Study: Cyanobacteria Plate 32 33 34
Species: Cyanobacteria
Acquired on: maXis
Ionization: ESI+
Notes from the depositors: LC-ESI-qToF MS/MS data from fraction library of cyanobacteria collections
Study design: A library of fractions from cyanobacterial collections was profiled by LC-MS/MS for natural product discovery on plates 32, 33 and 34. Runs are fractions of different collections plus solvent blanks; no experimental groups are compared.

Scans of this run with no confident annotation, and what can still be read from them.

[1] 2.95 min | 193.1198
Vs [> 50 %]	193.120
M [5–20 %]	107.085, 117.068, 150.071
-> C10H18NaO2+; most likely C10H18O2 as [M+Na]+. No structure assigned.
Assigned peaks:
m/z 193.120 C10H18NaO2+ precursor
m/z 107.085 C8H11+ (C2H7NaO2 lost)

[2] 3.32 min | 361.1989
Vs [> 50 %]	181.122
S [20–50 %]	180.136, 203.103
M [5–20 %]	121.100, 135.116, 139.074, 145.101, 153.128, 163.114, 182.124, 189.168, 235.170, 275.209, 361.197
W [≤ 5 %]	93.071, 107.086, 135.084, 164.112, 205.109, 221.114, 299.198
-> Fragments with one fitting formula: 153.128 C10H17O+, 145.101 C11H13+, 135.116 C10H15+. No formula scored well. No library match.

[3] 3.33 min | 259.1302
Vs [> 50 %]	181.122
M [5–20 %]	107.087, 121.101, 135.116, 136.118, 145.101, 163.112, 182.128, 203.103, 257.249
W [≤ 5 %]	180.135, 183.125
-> Fragments with one fitting formula: 163.112 C11H15O+, 145.101 C11H13+, 121.101 C9H13+. No formula scored well. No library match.

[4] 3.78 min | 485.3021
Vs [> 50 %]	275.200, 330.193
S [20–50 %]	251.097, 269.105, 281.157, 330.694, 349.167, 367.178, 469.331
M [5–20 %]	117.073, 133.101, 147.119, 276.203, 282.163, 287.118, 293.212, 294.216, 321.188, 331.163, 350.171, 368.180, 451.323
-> Fragments with one fitting formula: 133.101 C10H13+. No formula scored well. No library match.

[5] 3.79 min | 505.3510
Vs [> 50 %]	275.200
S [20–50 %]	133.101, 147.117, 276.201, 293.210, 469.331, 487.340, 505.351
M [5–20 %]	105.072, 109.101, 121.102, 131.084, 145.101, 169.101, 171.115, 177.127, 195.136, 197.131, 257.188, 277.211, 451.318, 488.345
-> Tentative composition C30H49O6+.
Assigned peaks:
m/z 505.351 C30H49O6+ precursor
m/z 487.340 C30H47O5+ (H2O lost)
m/z 469.331 C30H45O4+ (2 H2O lost)
m/z 451.318 C30H43O3+ (3 H2O lost)
m/z 293.210 C18H29O3+
m/z 275.200 C18H27O2+
m/z 257.188 C18H25O+
m/z 177.127 C12H17O+
m/z 169.101 C13H13+
m/z 147.117 C11H15+
m/z 145.101 C11H13+
m/z 133.101 C10H13+
m/z 121.102 C9H13+
m/z 109.101 C8H13+

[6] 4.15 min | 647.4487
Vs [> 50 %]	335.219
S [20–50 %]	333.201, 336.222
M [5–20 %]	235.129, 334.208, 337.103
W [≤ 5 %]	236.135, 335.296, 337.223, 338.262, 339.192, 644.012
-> Tentative composition C36H64NaO8+.
Assigned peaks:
m/z 335.219 C18H32NaO4+
m/z 333.201 C18H30NaO4+
m/z 235.129 C12H20NaO3+

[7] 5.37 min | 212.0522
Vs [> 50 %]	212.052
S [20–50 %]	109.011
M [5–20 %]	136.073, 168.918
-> Tentative composition C13H10NS+.
Assigned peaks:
m/z 212.052 C13H10NS+ precursor
m/z 109.011 C6H5S+ (C7H5N lost)

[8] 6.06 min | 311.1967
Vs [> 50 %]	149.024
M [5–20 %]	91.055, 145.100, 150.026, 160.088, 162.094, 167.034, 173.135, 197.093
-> Fragments with one fitting formula: 91.055 C7H7+. Tentative formulas, best first: C16H27N2O4+ (60% of fragment height). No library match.

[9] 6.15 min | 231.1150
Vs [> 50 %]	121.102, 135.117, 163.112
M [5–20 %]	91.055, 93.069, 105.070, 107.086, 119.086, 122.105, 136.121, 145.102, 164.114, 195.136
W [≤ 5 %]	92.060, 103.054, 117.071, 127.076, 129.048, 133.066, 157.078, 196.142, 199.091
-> Tentative composition C12H20ClO2+.
Assigned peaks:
m/z 163.112 C11H15O+ (CH5ClO lost)
m/z 145.102 C11H13+ (CH7ClO2 lost)
m/z 135.117 C10H15+ (C2H5ClO2 lost)
m/z 121.102 C9H13+ (C3H7ClO2 lost)
m/z 119.086 C9H11+ (C3H9ClO2 lost)
m/z 107.086 C8H11+ (C4H9ClO2 lost)
m/z 105.070 C8H9+ (C4H11ClO2 lost)
m/z 103.054 C8H7+ (C4H13ClO2 lost)
m/z 93.069 C7H9+ (C5H11ClO2 lost)
m/z 91.055 C7H7+ (C5H13ClO2 lost)

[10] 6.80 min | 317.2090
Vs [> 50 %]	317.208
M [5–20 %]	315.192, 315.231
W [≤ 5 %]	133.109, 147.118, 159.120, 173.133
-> Tentative composition C18H30NaO3+.

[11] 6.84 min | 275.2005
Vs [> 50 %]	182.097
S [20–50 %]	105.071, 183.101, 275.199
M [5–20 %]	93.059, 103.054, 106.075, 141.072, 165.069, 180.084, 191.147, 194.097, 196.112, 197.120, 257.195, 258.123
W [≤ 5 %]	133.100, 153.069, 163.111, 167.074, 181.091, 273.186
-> Tentative composition C18H27O2+.

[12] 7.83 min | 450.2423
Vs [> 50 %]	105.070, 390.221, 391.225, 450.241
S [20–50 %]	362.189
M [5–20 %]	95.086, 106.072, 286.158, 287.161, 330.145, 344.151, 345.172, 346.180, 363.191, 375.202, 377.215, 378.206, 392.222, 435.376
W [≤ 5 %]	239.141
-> Mass differences fit C2H4O2 to 390.221. Fragments with one fitting formula: 105.070 C8H9+, 95.086 C7H11+. No formula scored well. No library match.

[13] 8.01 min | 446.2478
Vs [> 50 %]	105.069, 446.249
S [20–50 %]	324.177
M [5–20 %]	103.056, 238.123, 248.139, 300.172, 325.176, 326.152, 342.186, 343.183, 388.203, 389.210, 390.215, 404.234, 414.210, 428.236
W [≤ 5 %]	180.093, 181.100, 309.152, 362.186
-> Mass differences fit H2O to 428.236. Fragments with one fitting formula: 105.069 C8H9+. No formula scored well. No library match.

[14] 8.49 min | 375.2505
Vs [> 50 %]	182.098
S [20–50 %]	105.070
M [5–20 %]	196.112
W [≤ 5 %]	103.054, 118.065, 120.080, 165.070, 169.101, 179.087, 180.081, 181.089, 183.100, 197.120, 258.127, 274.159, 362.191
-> Fragments with one fitting formula: 105.070 C8H9+. Tentative formulas, best first: C18H35N2O6+ (83% of fragment height). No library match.

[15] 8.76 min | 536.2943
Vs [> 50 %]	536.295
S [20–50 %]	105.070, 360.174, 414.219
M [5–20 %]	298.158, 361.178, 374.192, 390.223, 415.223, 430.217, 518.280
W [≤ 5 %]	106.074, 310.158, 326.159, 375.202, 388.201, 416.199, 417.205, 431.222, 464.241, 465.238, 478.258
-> Fragments with one fitting formula: 105.070 C8H9+. Tentative formulas, best first: C31H42N3O3S+ (92% of fragment height). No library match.

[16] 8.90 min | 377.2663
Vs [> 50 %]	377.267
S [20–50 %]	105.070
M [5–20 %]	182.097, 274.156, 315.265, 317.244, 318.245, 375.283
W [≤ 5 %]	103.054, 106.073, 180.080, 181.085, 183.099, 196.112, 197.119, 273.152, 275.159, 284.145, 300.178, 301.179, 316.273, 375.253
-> Mass differences fit C2H4O2 to 317.244. Fragments with one fitting formula: 105.070 C8H9+, 103.054 C8H7+. No formula scored well. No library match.

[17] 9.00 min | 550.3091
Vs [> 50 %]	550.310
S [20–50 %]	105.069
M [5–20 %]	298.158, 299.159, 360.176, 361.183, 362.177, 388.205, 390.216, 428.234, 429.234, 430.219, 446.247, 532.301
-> Fragments with one fitting formula: 105.069 C8H9+. Tentative formulas, best first: C32H44N3O3S+ (100% of fragment height). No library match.

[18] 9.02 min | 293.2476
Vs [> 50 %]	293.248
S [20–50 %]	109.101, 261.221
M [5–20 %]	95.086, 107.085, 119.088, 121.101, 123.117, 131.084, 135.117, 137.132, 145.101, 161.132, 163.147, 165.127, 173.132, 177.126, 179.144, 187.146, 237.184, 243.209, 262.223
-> A weak lead: FA 18:3 methyl ester, C19H32O2, [M+H]+.
Assigned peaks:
m/z 293.248 C19H33O2+ precursor
m/z 261.221 C18H29O+ (CH4O lost)
m/z 243.209 C18H27+ (CH6O2 lost)
m/z 237.184 C15H25O2+ (C4H8 lost)
m/z 179.144 C12H19O+ (C7H14O lost)
m/z 165.127 C11H17O+ (C8H16O lost)
m/z 163.147 C12H19+ (C7H14O2 lost)
m/z 161.132 C12H17+ (C7H16O2 lost)
m/z 145.101 C11H13+ (C8H20O2 lost)
m/z 137.132 C10H17+ (C9H16O2 lost)
m/z 135.117 C10H15+ (C9H18O2 lost)
m/z 131.084 C10H11+ (C9H22O2 lost)
m/z 123.117 C9H15+ (C10H18O2 lost)
m/z 121.101 C9H13+ (C10H20O2 lost)
m/z 109.101 C8H13+ (C11H20O2 lost)
m/z 107.085 C8H11+ (C11H22O2 lost)
m/z 95.086 C7H11+ (C12H22O2 lost)

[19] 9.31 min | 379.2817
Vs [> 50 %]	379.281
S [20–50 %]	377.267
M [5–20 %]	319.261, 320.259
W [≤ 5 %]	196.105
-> C21H40NaO4+; most likely C21H40O4 as [M+Na]+. No structure assigned.

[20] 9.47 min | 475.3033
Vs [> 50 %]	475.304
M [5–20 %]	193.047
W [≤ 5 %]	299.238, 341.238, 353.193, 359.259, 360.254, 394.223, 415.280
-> Tentative composition C26H44NaO6+.
Assigned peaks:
m/z 475.304 C26H44NaO6+ precursor
m/z 415.280 C24H40NaO4+ (C2H4O2 lost)
m/z 359.259 C23H35O3+ (C3H9NaO3 lost)
m/z 353.193 C17H30NaO6+ (C9H14 lost)
m/z 299.238 C21H31O+ (C5H13NaO5 lost)
m/z 193.047 C8H10NaO4+

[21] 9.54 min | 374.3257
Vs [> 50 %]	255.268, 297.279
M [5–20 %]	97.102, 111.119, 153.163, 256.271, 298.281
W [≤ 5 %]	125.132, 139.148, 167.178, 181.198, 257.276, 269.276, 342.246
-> Tentative composition C21H44NO4+.
Assigned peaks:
m/z 297.279 C19H37O2+ (C2H7NO2 lost)
m/z 255.268 C17H35O+ (C4H9NO3 lost)
m/z 153.163 C11H21+
m/z 139.148 C10H19+
m/z 125.132 C9H17+
m/z 97.102 C7H13+
Chance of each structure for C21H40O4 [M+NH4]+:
13% methyl 17-acetyloxyoctadecanoate, COC(=O)CCCCCCCCCCCCCCCC(C)OC(C)=O
6% methyl 6-acetyloxyoctadecanoate, CCCCCCCCCCCCC(CCCCC(=O)OC)OC(C)=O
4% methyl 3-acetyloxy-16-methylheptadecanoate, COC(=O)CC(CCCCCCCCCCCCC(C)C)OC(C)=O
77% something else

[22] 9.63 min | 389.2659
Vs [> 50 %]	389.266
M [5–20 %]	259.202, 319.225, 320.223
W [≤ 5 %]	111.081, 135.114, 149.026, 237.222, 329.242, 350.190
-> Mass differences fit C2H4O2 to 329.242. Fragments with one fitting formula: 111.081 C7H11O+. No formula scored well. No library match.
